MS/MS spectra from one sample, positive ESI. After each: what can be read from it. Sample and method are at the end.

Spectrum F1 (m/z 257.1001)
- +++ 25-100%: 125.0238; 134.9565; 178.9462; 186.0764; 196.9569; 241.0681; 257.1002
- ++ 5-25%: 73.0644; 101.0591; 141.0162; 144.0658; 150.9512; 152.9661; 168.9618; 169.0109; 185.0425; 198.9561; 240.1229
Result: Formula: undetermined. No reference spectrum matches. RT 2.2 min.

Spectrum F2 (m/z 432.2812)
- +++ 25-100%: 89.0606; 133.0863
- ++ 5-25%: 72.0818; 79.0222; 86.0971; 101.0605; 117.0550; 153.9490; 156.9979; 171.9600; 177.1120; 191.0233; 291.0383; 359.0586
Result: Fragments with one fitting formula: 117.0550 C5H9O3+, 101.0605 C5H9O2+, 89.0606 C4H9O2+, 86.0971 C5H12N+, 72.0818 C4H10N+. Commonly read as 89.0606 (polyethylene glycol unit), though other structures fit. Formula: undetermined. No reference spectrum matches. RT 2.2 min.

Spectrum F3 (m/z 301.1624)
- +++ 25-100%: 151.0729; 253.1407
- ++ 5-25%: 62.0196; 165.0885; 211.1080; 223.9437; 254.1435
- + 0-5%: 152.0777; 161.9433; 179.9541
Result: Formula: undetermined. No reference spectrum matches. RT 2.2 min.

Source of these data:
Species: Fusarium fujikuroi
Instrument: Q Exactive
Run details: material: culture extract; treatment: conditioned medium of R. solanacearum GMI1000 (ralsolamycin producer); medium: low-nitrogen ICI medium (6 mM NH4NO3)
Title: Fusarium
Tags: Co-Culture 10% ICI 100% ICI
